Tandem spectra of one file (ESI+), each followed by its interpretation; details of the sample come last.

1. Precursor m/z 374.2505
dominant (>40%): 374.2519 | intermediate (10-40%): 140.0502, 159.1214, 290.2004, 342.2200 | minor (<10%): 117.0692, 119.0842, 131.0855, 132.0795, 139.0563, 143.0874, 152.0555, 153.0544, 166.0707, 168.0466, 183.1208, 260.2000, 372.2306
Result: By mass alone: 131.0855 C10H11+, 117.0692 C9H9+. It comes off at 4.7 min.

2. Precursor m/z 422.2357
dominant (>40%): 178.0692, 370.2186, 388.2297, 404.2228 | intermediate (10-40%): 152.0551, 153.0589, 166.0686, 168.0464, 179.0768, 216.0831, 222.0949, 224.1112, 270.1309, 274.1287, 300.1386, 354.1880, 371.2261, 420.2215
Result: Neutral losses: H2O to 404.2228. It comes off at 4.7 min.

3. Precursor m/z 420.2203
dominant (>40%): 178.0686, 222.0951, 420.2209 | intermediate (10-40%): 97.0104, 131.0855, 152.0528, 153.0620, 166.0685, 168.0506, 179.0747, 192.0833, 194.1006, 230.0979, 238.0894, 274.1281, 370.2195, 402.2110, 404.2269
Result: Neutral losses: H2O to 402.2110. By mass alone: 131.0855 C10H11+. It comes off at 4.9 min.

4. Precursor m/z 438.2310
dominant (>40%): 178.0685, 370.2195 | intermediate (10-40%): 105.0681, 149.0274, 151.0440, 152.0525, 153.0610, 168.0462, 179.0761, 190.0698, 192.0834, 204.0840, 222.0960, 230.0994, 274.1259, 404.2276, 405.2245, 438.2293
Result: Tentative composition C23H36NO5S+. Estimated probability 0.51. It comes off at 4.9 min.
Peak formulas, by exact mass: 149.0274 = C5H9O3S+; 151.0440 = C8H9NS+•; 179.0761 = C10H13NS+•; 190.0698 = C7H12NO5+; 192.0834 = C11H14NS+; 204.0840 = C12H14NS+; 222.0960 = C12H16NOS+; 230.0994 = C14H16NS+; 274.1259 = C16H20NOS+; 438.2293 = C23H36NO5S+ (precursor)

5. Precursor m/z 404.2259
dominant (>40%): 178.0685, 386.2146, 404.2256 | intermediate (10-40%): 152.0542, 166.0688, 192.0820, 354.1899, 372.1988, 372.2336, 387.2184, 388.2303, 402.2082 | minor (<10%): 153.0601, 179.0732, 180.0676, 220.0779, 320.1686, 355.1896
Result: Neutral losses: H2O to 386.2146, CH4O to 372.1988. Formula candidates: C23H34NO3S+, score 0.62. If right, neutral C23H33NO3S, [M+H]+. Under C23H34NO3S+: fragments: 386.2146 C23H32NO2S+, 372.1988 C22H30NO2S+, 354.1899 C22H28NOS+, 320.1686 C18H26NO2S+, 220.0779 C12H14NOS+, 180.0676 C6H14NO3S+. It comes off at 4.9 min.

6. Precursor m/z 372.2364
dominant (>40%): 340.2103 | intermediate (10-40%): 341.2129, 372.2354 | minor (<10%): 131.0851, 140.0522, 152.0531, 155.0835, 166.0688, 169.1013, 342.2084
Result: Tentative composition C23H34NOS+. Class: Azoles. Estimated probability 0.70. It comes off at 5.1 min.
Candidates for C23H33NOS [M+H]+, with the chance of each: 0.48 C=CCC(CCC(C)=CC=CCCC=Cc1csc(C2CC2C)n1)OC; 0.52 something else
Peak formulas, by exact mass: 131.0851 = C10H11+; 169.1013 = C13H13+; 340.2103 = C22H30NS+ (CH4O lost); 372.2354 = C23H34NOS+ (precursor)

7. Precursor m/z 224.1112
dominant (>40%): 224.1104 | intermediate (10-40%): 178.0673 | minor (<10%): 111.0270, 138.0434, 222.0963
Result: Tentative composition C12H18NOS+. Estimated probability 0.54. It comes off at 5.1 min.
Candidates for C12H17NOS [M+H]+, with the chance of each: 0.11 Tiletamine, CCNC1(c2cccs2)CCCCC1=O; 0.89 something else
Peak formulas, by exact mass: 111.0270 = C6H7S+; 224.1104 = C12H18NOS+ (precursor)

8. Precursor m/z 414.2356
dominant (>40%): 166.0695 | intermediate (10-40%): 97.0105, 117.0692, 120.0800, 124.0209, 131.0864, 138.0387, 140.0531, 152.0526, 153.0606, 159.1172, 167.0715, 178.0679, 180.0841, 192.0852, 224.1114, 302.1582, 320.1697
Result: By mass alone: 159.1172 C12H15+, 131.0864 C10H11+, 120.0800 C8H10N+, 117.0692 C9H9+. It comes off at 5.2 min.

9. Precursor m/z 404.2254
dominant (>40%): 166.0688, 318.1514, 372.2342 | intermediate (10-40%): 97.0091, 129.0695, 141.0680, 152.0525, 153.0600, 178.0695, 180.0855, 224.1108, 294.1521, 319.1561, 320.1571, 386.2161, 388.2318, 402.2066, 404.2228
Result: Neutral losses: H2O to 386.2161. By mass alone: 129.0695 C10H9+. It comes off at 5.3 min.

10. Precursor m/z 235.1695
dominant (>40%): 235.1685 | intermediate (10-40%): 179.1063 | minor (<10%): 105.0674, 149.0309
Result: Likely formula C15H22O2 ([M+H]+, ion C15H23O2+). Estimated probability 0.79. It comes off at 5.3 min.
Candidates for C15H22O2 [M+H]+, with the chance of each: 0.08 1,2-diethoxy-4-[(Z)-pent-3-enyl]benzene, CC=CCCc1ccc(OCC)c(OCC)c1; 0.06 butyl 4-tert-butylbenzoate, CCCCOC(=O)c1ccc(C(C)(C)C)cc1; 0.86 something else
Peak formulas, by exact mass: 179.1063 = C11H15O2+ (C4H8 lost); 235.1685 = C15H23O2+ (precursor)

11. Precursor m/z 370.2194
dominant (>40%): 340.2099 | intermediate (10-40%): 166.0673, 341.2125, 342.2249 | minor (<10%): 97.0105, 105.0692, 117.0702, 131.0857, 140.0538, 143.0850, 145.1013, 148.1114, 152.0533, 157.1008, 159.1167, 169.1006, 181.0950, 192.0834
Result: Neutral losses: CO to 342.2249, CH2O to 340.2099. By mass alone: 169.1006 C13H13+, 159.1167 C12H15+, 157.1008 C12H13+, 148.1114 C10H14N+, 145.1013 C11H13+, 143.0850 C11H11+, 131.0857 C10H11+, 105.0692 C8H9+. It comes off at 5.3 min.

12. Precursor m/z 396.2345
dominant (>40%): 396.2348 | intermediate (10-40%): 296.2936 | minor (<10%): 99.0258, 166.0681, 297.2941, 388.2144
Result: Tentative composition C23H35NNaOS+. Another ion of the same compound would help confirm this. It comes off at 5.4 min.

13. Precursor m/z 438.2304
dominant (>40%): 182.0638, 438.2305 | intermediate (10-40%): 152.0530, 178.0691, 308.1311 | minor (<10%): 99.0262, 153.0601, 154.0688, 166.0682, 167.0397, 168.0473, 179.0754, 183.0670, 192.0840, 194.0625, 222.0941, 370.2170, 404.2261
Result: Formula candidates: C23H36NO5S+, score 0.45. It comes off at 5.4 min.

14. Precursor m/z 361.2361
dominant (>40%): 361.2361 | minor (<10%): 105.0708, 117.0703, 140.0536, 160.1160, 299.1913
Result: Tentative composition C20H34NaO4+. This scan alone may not settle the call. It comes off at 5.6 min.

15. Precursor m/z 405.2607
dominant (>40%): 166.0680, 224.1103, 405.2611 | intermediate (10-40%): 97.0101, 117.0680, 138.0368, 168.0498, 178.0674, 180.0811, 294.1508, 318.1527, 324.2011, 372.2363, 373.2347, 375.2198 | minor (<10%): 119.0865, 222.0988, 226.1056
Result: The ion is C22H38NaO5+. Another ion of the same compound would help confirm this. Some main peaks are unassigned, so the spectrum may be mixed. It comes off at 5.6 min.

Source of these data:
Organism or sample type: Cyanobacteria
Acquired on: maXis
Study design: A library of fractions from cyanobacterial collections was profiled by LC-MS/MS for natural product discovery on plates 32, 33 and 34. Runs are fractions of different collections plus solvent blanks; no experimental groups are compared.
Study: Cyanobacteria Plate 32 33 34
Keywords: cyanobacterial extracts
Repository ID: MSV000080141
